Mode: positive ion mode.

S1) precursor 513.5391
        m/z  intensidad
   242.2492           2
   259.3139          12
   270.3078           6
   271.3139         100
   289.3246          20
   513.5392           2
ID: Reads as inorganic or metal-containing ion. A better scan would help confirm this. (p = 0.78). Observed at 1200 s.

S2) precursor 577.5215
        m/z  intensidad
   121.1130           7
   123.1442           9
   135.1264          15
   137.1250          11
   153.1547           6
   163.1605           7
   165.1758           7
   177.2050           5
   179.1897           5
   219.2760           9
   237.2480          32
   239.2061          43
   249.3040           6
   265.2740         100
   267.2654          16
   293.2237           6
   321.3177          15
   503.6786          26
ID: The ion is C37H69O4+. A better scan would help confirm this. Some main peaks are unassigned, so the spectrum may be mixed. Observed at 1268 s.

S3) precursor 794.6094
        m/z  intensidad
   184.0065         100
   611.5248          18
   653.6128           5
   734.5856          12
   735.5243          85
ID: Best ion formula, uncertain: C46H85NO7P+. A better scan would help confirm this. Observed at 1212 s.

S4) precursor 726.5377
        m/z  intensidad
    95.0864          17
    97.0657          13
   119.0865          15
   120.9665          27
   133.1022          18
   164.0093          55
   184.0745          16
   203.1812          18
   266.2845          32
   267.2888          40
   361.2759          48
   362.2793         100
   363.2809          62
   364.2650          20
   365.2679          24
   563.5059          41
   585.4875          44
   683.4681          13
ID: By mass alone: 133.1022 C10H13+, 119.0865 C9H11+, 97.0657 C6H9O+, 95.0864 C7H11+. Observed at 1220 s.

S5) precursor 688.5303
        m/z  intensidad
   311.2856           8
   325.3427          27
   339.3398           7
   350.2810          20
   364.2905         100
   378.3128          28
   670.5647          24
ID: The ion is C38H75NO7P+. A better scan would help confirm this. (p = 0.98). Observed at 1270 s.

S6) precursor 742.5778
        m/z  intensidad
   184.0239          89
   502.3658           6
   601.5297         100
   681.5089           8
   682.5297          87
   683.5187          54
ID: Best ion formula, uncertain: C42H81NO7P+. A better scan would help confirm this. Observed at 1217 s.

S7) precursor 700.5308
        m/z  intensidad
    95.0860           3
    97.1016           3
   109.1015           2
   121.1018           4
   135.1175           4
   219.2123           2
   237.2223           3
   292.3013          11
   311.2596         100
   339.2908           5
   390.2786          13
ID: Likely the lipid PE O-34:3 (C39H74NO7P, [M+H]+). (p = 0.87). Observed at 1225 s.
Annotated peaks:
390.2786 C20H41NO4P+
339.2908 C21H39O3+
311.2596 C19H35O3+
292.3013 C20H38N+

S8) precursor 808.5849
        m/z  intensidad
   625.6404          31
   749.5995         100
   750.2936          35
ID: The ion is C44H84NNaO8P+. A better scan would help confirm this. Observed at 1245 s.

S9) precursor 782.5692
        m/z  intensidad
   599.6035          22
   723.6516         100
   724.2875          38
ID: The ion is C42H82NNaO8P+. A better scan would help confirm this. Some main peaks are unassigned, so the spectrum may be mixed. Observed at 1243 s.

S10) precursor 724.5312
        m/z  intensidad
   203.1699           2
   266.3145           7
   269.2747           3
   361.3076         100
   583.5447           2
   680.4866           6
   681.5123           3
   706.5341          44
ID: The ion is C41H75NO7P+. A better scan would help confirm this. Observed at 1216 s.

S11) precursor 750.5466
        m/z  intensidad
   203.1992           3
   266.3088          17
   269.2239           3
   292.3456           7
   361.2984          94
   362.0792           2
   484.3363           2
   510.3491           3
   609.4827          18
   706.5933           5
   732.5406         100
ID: The ion is C43H77NO7P+. A better scan would help confirm this. Observed at 1223 s.

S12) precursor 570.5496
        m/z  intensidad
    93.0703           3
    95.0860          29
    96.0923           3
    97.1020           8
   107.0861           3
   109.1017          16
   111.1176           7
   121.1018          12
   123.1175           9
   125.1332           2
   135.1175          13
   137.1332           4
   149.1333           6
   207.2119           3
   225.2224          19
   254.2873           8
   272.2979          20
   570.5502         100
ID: By mass alone: 149.1333 C11H17+, 137.1332 C10H17+, 135.1175 C10H15+, 125.1332 C9H17+, 123.1175 C9H15+, 121.1018 C9H13+, 111.1176 C8H15+, 109.1017 C8H13+, 107.0861 C8H11+, 97.1020 C7H13+, 95.0860 C7H11+, 93.0703 C7H9+. Observed at 1201 s.

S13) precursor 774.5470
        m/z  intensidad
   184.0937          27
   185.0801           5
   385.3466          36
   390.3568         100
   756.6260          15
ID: Best ion formula, uncertain: C45H77NO7P+. A better scan would help confirm this. Observed at 1196 s.

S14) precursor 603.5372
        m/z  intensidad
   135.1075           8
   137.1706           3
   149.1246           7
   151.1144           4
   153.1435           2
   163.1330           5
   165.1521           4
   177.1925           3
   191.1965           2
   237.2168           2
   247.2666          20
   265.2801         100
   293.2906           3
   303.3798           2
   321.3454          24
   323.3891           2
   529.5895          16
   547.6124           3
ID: Best ion formula, uncertain: C39H71O4+. A better scan would help confirm this. Some main peaks are unassigned, so the spectrum may be mixed. Observed at 1267 s.

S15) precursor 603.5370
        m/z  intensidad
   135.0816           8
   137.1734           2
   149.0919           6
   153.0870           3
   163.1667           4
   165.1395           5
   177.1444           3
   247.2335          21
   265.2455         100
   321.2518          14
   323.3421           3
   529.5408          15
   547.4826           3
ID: Best ion formula, uncertain: C39H71O4+. A better scan would help confirm this. Some main peaks are unassigned, so the spectrum may be mixed. Observed at 1276 s.

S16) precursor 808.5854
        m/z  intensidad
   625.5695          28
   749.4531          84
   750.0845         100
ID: Best ion formula, uncertain: C44H84NNaO8P+. A better scan would help confirm this. Some main peaks are unassigned, so the spectrum may be mixed. Observed at 1255 s.

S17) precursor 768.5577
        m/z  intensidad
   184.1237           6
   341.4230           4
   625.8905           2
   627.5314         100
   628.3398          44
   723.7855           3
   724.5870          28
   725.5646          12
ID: Best ion formula, uncertain: C43H79NO8P+. Class: Glycerophospholipids. (p = 0.85). Observed at 1270 s.

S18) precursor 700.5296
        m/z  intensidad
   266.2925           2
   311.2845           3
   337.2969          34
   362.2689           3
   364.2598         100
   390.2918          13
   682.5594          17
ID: Best ion formula, uncertain: C39H75NO7P+. A better scan would help confirm this. Observed at 1240 s.

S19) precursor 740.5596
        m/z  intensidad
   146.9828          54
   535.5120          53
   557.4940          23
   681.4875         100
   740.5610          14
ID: Tentatively the lipid PC O-32:1 (C40H80NO7P, [M+Na]+). (p = 0.55). Observed at 1198 s.
Annotated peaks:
740.5610 C40H80NNaO7P+ precursor
681.4875 C37H71NaO7P+ (loss of C3H9N)
535.5120 C35H67O3+
146.9828 C2H5NaO4P+

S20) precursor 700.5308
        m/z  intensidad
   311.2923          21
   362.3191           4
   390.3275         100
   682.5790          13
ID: The ion is C39H75NO7P+. Class: Glycerophospholipids. A better scan would help confirm this. (p = 0.98). Observed at 1226 s.

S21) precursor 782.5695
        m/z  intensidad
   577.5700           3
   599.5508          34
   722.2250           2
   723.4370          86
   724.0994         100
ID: Best ion formula, uncertain: C42H82NNaO8P+. Some main peaks are unassigned, so the spectrum may be mixed. Observed at 1232 s.

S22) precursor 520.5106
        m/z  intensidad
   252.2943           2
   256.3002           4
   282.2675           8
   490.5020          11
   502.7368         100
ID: Best ion formula, uncertain: C34H66NO2+. A better scan would help confirm this. Some main peaks are unassigned, so the spectrum may be mixed. Observed at 1257 s.

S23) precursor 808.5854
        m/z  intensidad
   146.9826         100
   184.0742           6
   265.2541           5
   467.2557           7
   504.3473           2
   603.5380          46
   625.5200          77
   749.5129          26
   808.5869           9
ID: Tentatively the lipid PC 36:2 (C44H84NO8P, [M+Na]+). A better scan would help confirm this. (p = 0.67). Observed at 1255 s.
Annotated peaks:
808.5869 C44H84NNaO8P+ precursor
749.5129 C41H75NaO8P+ (loss of C3H9N)
603.5380 C39H71O4+
467.2557 C23H41NaO6P+
265.2541 C18H33O+
146.9826 C2H5NaO4P+

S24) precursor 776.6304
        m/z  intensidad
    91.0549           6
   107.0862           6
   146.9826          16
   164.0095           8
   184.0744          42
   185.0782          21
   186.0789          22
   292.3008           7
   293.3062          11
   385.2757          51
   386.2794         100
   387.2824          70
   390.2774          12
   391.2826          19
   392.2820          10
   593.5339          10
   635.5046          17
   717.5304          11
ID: By mass alone: 107.0862 C8H11+, 91.0549 C7H7+. Observed at 1198 s.

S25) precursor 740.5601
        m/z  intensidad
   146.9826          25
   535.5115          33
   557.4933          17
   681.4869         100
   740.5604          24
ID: Tentatively the lipid PC O-32:1 (C40H80NO7P, [M+Na]+). (p = 0.55). Observed at 1211 s.
Annotated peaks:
740.5604 C40H80NNaO7P+ precursor
681.4869 C37H71NaO7P+ (loss of C3H9N)
535.5115 C35H67O3+
146.9826 C2H5NaO4P+

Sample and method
Organism or sample type: Homo sapiens
MS platform: LTQ Orbitrap Velos
Strain: HEK293T
Time: 48 h
Material: cells
Study: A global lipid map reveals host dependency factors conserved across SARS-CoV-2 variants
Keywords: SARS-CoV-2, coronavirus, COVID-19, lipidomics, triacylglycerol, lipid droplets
